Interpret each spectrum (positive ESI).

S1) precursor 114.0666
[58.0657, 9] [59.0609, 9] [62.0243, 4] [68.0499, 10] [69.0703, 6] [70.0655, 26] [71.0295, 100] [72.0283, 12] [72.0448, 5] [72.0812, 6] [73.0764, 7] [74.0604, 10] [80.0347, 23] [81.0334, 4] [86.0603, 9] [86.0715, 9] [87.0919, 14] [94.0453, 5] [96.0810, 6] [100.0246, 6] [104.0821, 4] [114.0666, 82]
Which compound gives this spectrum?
Ion formula probably C4H8N3O+. The call may need more than this one scan. It comes off at 3.9 min.

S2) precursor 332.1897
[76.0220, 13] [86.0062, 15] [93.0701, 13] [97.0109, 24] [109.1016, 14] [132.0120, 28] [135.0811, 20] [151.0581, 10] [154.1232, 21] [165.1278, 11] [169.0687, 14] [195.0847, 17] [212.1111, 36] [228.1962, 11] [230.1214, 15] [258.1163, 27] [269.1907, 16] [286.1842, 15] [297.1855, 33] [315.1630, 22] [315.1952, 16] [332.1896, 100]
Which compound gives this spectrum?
Ion C16H30NO4S+, likely [M+H]+ of C16H29NO4S; structure open. Confidence 0.81. It comes off at 3.9 min.
Peaks: m/z 76.0220 C2H6NS+; m/z 86.0062 C3H4NS+; m/z 93.0701 C7H9+; m/z 97.0109 C5H5S+; m/z 109.1016 C8H13+; m/z 132.0120 C4H6NO2S+; m/z 135.0811 C9H11O+; m/z 151.0581 C9H11S+; m/z 154.1232 C9H16NO+; m/z 165.1278 C11H17O+; m/z 169.0687 C9H13OS+; m/z 212.1111 C11H18NOS+; m/z 228.1962 C13H26NO2+; m/z 230.1214 C11H20NO2S+; m/z 258.1163 C12H20NO3S+ (loss of C4H10O); m/z 286.1842 C15H28NO2S+ (loss of CH2O2); m/z 315.1630 C16H27O4S+ (loss of NH3); m/z 332.1896 C16H30NO4S+ precursor
Chance of each structure for C16H29NO4S [M+H]+: 0.15 CCCCOC(=O)CCCCCCCC1NC(C(=O)O)CS1 (in silico); 0.85 not listed

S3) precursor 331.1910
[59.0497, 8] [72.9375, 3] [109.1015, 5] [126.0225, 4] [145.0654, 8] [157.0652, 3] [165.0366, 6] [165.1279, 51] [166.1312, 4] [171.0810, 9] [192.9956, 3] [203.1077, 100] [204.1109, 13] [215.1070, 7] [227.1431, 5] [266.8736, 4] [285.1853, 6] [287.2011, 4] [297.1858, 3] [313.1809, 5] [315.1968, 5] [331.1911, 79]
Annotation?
[M+H]+ of C20H26O4; best candidate, uncertain: 15-Hydroxy-7-oxodehydroabietic acid, CC(C)(O)c1ccc2c(c1)C(=O)CC1C(C)(C(=O)O)CCCC21C. Confidence 0.62. It comes off at 3.9 min.
Peaks: m/z 59.0497 C3H7O+; m/z 109.1015 C8H13+; m/z 145.0654 C10H9O+; m/z 165.1279 C11H17O+; m/z 171.0810 C12H11O+; m/z 203.1077 C13H15O2+; m/z 215.1070 C14H15O2+; m/z 227.1431 C16H19O+; m/z 285.1853 C19H25O2+ (loss of CH2O2); m/z 313.1809 C20H25O3+ (loss of H2O); m/z 331.1911 C20H27O4+ precursor
Chance of each structure for C20H26O4 [M+H]+: 0.62 15-Hydroxy-7-oxodehydroabietic acid, CC(C)(O)c1ccc2c(c1)C(=O)CC1C(C)(C(=O)O)CCCC21C; 0.04 CC(C)c1cc2c(cc1O)C(=O)CC1C(C)(C(=O)O)CCCC21C; 0.34 not listed

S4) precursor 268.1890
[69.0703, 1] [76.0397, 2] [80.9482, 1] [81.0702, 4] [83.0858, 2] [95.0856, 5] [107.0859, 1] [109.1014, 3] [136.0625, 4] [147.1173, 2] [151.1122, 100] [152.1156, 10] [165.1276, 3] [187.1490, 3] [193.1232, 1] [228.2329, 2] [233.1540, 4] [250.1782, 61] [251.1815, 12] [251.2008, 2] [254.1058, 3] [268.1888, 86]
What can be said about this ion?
Ranked ion formulas (unconfirmed): C13H27NNaO3+ (62% of fragment height). Precursor loses H2O to 250.1782. Low-mass fragments fit 95.0856 C7H11+. It comes off at 4.0 min.

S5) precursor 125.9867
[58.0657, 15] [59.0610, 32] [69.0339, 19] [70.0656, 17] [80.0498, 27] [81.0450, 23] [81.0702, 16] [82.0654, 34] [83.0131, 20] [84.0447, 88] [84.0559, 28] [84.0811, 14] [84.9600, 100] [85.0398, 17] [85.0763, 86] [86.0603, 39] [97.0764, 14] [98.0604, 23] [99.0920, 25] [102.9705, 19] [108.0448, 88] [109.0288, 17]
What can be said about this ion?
No annotation. It comes off at 4.0 min.

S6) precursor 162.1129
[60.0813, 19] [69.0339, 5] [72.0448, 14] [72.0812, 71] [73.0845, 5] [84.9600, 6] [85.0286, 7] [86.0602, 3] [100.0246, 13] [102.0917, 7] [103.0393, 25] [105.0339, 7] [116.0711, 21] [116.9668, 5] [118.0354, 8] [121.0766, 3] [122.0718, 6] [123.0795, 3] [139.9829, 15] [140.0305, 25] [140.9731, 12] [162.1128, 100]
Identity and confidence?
Precursor loses C2H6O to 116.0711, C3H9N to 103.0393. Low-mass fragments fit 116.0711 C5H10NO2+, 103.0393 C4H7O3+, 102.0917 C5H12NO+, 72.0812 C4H10N+, 72.0448 C3H6NO+, 60.0813 C3H10N+. It comes off at 3.8 min.

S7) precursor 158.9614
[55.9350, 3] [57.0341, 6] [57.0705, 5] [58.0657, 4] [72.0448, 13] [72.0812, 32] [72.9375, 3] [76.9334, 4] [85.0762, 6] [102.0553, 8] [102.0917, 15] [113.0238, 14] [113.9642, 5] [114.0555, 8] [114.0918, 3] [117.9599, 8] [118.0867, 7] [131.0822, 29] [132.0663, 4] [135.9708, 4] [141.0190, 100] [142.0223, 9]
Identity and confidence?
Unassigned. It comes off at 4.1 min.

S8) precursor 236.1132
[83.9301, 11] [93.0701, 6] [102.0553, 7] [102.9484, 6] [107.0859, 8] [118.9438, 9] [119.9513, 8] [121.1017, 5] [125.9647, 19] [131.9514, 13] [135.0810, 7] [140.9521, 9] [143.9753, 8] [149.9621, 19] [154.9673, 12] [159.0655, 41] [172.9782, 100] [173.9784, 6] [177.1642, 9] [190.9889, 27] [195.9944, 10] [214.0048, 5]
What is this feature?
The ion is C9H18NO6+. Some main peaks are unassigned, so the spectrum may be mixed. It comes off at 3.9 min.

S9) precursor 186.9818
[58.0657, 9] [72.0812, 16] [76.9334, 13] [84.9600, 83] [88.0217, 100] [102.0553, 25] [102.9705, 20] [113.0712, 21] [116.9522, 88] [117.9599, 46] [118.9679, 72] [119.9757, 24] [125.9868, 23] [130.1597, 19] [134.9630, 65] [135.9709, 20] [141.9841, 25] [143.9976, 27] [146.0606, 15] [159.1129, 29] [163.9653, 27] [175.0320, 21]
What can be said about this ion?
Not annotated. It comes off at 3.9 min.

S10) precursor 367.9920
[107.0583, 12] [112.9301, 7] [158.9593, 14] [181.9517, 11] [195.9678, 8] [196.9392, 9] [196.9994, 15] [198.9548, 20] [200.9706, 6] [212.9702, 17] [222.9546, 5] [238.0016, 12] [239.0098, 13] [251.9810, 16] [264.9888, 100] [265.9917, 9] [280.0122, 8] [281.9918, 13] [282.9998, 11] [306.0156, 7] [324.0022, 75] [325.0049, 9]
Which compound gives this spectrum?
Likely iron adduct ion: FeC9H14NO11+. Confidence 0.80. It comes off at 4.0 min.

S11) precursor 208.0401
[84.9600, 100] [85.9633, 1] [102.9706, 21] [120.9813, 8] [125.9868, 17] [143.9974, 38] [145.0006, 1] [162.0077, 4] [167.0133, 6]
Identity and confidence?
Likely calcium adduct ion: CaC7H10N3O2+. Confidence 0.80. It comes off at 3.9 min.

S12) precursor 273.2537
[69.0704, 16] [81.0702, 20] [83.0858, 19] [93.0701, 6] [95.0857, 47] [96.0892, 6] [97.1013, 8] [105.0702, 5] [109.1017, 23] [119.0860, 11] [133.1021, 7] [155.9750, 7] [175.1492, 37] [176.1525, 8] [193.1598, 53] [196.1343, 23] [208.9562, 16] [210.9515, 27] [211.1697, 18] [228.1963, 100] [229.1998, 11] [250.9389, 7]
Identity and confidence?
Precursor loses C2H7N to 228.1963. Low-mass fragments fit 97.1013 C7H13+, 95.0857 C7H11+, 83.0858 C6H11+, 81.0702 C6H9+, 69.0704 C5H9+. It comes off at 4.0 min.

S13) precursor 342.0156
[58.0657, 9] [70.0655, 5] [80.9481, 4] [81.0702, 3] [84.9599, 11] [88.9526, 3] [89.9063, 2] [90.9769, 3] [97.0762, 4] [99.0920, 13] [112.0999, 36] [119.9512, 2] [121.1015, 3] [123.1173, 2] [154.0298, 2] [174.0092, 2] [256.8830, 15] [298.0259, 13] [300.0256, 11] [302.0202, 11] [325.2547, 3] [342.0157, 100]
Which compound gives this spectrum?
Precursor loses CO2 to 298.0259. Low-mass fragments fit 123.1173 C9H15+, 121.1015 C9H13+, 99.0920 C5H11N2+, 97.0762 C5H9N2+, 81.0702 C6H9+, 70.0655 C4H8N+, 58.0657 C3H8N+. It comes off at 3.9 min.

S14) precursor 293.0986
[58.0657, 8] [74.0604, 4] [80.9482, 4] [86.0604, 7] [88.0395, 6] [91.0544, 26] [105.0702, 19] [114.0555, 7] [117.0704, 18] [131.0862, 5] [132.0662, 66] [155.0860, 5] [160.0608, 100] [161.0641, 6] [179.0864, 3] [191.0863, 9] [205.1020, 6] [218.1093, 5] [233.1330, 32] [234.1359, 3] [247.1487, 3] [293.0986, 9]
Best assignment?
[M+H]+ of C10H16N2O8; best candidate, uncertain: EDTA, O=C(O)CN(CCN(CC(=O)O)CC(=O)O)CC(=O)O. Class: Carboxylic acids and derivatives. Confidence 0.50. It comes off at 3.9 min.
Peaks: m/z 58.0657 C3H8N+; m/z 74.0604 C3H8NO+; m/z 86.0604 C4H8NO+; m/z 88.0395 C3H6NO2+; m/z 91.0544 C7H7+; m/z 105.0702 C8H9+; m/z 114.0555 C5H8NO2+; m/z 117.0704 C9H9+; m/z 132.0662 C5H10NO3+; m/z 160.0608 C6H10NO4+; m/z 293.0986 C10H17N2O8+ precursor
Chance of each structure for C10H16N2O8 [M+H]+: 0.50 EDTA, O=C(O)CN(CCN(CC(=O)O)CC(=O)O)CC(=O)O; 0.07 CN(CCN(C)C(C(=O)O)C(=O)O)C(C(=O)O)C(=O)O; 0.04 O=CC(O)N(CCN(CC(=O)O)CC(=O)O)CC(=O)O; 0.03 O=COCN(CCN(COC=O)CC(=O)O)CC(=O)O; 0.36 not listed

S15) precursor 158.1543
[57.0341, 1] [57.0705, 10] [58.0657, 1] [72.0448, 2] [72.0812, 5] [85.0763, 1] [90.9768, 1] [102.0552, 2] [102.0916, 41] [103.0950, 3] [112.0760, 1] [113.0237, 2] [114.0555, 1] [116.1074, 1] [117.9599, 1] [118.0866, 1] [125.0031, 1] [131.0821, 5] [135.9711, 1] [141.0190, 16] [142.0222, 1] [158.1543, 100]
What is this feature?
Ion C9H20NO+, likely [M+H]+ of C9H19NO; structure open. This scan alone may not settle the call. Confidence 0.74. It comes off at 3.9 min.
Peaks: m/z 57.0705 C4H9+; m/z 72.0448 C3H6NO+ (loss of C6H14); m/z 72.0812 C4H10N+ (loss of C5H10O); m/z 102.0916 C5H12NO+ (loss of C4H8); m/z 158.1543 C9H20NO+ precursor

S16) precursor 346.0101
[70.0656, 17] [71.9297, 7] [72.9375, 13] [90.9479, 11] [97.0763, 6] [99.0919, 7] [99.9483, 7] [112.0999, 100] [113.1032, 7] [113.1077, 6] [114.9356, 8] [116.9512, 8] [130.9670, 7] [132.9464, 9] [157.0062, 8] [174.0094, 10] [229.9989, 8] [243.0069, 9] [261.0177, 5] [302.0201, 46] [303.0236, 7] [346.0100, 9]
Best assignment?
Likely iron adduct ion: FeC10H14N2O8+. Confidence 0.67. It comes off at 3.9 min.

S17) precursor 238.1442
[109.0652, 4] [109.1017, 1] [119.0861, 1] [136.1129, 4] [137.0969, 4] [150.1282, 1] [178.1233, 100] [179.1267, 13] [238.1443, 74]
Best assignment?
Ion C13H20NO3+, likely [M+H]+ of C13H19NO3; structure open. Confidence 0.85. It comes off at 4.0 min.
Peaks: m/z 109.0652 C7H9O+; m/z 137.0969 C9H13O+; m/z 178.1233 C11H16NO+ (loss of C2H4O2); m/z 238.1443 C13H20NO3+ precursor

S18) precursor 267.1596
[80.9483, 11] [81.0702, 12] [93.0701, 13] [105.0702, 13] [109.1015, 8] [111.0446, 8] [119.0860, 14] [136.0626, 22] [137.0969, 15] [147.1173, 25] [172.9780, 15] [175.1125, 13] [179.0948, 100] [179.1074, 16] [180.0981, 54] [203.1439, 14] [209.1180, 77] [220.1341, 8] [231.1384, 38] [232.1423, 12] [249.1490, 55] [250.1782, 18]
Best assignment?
The ion is C15H23O4+. Confidence 0.99. It comes off at 3.9 min.
Peaks: m/z 81.0702 C6H9+; m/z 93.0701 C7H9+; m/z 105.0702 C8H9+; m/z 109.1015 C8H13+; m/z 111.0446 C6H7O2+; m/z 119.0860 C9H11+; m/z 137.0969 C9H13O+; m/z 147.1173 C11H15+; m/z 175.1125 C12H15O+ (loss of C3H8O3); m/z 179.1074 C11H15O2+ (loss of C4H8O2); m/z 203.1439 C14H19O+ (loss of CH2O2 + H2O); m/z 209.1180 C12H17O3+ (loss of C3H6O); m/z 231.1384 C15H19O2+ (loss of 2 H2O); m/z 249.1490 C15H21O3+ (loss of H2O)

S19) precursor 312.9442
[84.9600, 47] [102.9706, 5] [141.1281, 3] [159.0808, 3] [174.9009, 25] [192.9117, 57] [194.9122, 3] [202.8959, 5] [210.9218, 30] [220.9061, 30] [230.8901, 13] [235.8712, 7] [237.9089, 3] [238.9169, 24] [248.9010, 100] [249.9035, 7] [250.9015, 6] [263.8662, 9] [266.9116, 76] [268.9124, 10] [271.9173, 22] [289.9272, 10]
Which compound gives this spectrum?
Likely inorganic or metal-containing ion. Confidence 0.80. It comes off at 4.1 min.

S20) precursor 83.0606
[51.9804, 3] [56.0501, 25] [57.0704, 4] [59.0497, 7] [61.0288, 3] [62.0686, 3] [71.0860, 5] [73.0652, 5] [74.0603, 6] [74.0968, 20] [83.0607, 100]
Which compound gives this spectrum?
[M+H]+ of C4H6N2; best candidate, uncertain: Fomepizole, Cc1cn[nH]c1. It comes off at 3.8 min.

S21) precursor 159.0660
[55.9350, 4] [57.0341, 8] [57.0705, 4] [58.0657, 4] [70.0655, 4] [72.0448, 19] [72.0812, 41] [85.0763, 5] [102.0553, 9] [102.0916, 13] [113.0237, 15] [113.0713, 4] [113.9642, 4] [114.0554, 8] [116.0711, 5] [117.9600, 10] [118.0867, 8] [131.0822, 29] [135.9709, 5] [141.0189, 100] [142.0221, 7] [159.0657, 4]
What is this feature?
Precursor loses C2H6O to 113.0237. Low-mass fragments fit 114.0554 C5H8NO2+, 113.0237 C5H5O3+, 102.0553 C4H8NO2+, 85.0763 C4H9N2+, 57.0341 C3H5O+. It comes off at 4.1 min.

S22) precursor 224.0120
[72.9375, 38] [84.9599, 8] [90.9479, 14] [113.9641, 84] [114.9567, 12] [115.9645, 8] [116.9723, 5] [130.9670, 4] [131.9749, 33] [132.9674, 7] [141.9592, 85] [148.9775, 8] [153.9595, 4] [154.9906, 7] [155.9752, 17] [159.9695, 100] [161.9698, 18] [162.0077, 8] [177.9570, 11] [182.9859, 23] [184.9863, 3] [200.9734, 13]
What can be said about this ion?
Likely inorganic or metal-containing ion. Confidence 0.80. It comes off at 3.9 min.

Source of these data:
Source: Mus musculus
Acquired on: Q Exactive
Preparation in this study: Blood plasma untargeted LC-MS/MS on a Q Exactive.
Sample: time: 10 weeks; material: blood plasma
Project: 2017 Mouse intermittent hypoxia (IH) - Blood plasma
